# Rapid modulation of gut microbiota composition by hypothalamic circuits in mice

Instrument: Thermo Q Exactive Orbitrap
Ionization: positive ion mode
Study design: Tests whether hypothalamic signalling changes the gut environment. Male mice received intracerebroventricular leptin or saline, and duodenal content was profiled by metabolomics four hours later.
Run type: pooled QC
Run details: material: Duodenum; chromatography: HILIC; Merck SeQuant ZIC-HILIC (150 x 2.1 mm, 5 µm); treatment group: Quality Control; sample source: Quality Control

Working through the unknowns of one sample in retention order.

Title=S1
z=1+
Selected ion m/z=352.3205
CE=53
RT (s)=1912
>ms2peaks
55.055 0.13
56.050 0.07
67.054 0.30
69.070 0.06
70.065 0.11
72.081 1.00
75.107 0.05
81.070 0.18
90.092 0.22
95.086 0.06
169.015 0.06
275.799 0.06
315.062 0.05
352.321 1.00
Tentatively 2-(dimethylamino)ethyl (9Z,12Z)-octadeca-9,12-dienoate, CCCCCC=CCC=CCCCCCCCC(=O)OCCN(C)C or a related isomer (C22H41NO2, [M+H]+).
Fragment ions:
- m/z 55.055 C4H7+
- m/z 56.050 C3H6N+
- m/z 67.054 C5H7+
- m/z 69.070 C5H9+
- m/z 70.065 C4H8N+
- m/z 72.081 C4H10N+
- m/z 81.070 C6H9+
- m/z 90.092 C4H12NO+
- m/z 95.086 C7H11+
- m/z 352.321 C22H42NO2+ precursor
Candidates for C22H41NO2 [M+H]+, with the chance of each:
- 55% 2-(dimethylamino)ethyl (9Z,12Z)-octadeca-9,12-dienoate, CCCCCC=CCC=CCCCCCCCC(=O)OCCN(C)C
- 5% N-(1-hydroxybutan-2-yl)octadeca-9,12-dienamide, CCCCCC=CCC=CCCCCCCCC(=O)NC(CC)CO
- 40% other

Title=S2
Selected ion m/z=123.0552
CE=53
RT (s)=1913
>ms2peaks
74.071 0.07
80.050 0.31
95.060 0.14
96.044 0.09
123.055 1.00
[M+H]+ of C6H6N2O; best candidate, uncertain: Nicotinamide, NC(=O)c1cccnc1.
Fragment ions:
- m/z 80.050 C5H6N+ loss of HNCO
- m/z 95.060 C5H7N2+ loss of CO
- m/z 96.044 C5H6NO+ loss of HCN
- m/z 123.055 C6H7N2O+ precursor
Candidates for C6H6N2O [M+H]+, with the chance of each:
- 69% Nicotinamide, NC(=O)c1cccnc1
- 4% Isonicotinamide, NC(=O)c1ccncc1
- 27% other

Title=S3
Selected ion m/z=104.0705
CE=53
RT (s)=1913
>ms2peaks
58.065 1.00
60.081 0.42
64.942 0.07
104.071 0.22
Likely formula C4H9NO2 ([M+H]+, ion C4H10NO2+). The spectrum may be mixed.
Fragment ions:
- m/z 58.065 C3H8N+ loss of CH2O2
- m/z 60.081 C3H10N+ loss of CO2
- m/z 104.071 C4H10NO2+ precursor
Candidates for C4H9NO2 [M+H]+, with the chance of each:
- 18% Dimethylglycine, CN(C)CC(=O)O
- 4% N-Ethylglycine, CCNCC(=O)O
- 3% 2-aminobutyric acid, CCC(N)C(=O)O
- 75% other

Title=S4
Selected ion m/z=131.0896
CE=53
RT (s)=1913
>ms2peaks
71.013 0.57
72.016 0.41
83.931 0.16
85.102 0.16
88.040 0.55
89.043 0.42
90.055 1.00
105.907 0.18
Likely formula C6H11NO2 ([M+H]+, ion C6H12NO2+). The selected precursor is its M+1 isotope peak.

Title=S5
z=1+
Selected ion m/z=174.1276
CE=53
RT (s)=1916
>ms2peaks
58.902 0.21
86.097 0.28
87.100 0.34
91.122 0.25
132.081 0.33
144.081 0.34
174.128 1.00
Composition C12H16N+; not identified further.
Fragment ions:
- m/z 86.097 C5H12N+ loss of C7H4
- m/z 132.081 C9H10N+ loss of C3H6
- m/z 144.081 C10H10N+ loss of C2H6
- m/z 174.128 C12H16N+ precursor
Candidates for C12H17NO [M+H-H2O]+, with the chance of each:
- 14% Pentedrone, CCCC(NC)C(=O)c1ccccc1
- 86% other

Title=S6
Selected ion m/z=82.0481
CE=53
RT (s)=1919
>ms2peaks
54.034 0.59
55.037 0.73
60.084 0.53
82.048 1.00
Composition C4H5N2+; not identified further. The selected precursor is its M+1 isotope peak.

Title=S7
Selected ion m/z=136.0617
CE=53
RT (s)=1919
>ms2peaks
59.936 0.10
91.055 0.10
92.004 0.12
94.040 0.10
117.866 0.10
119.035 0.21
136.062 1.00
Composition C5H6N5+; not identified further.

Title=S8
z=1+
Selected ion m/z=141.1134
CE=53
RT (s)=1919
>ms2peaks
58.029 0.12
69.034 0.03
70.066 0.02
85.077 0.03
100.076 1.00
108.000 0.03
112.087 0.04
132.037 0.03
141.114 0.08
Composition C6H13N4+; not identified further.
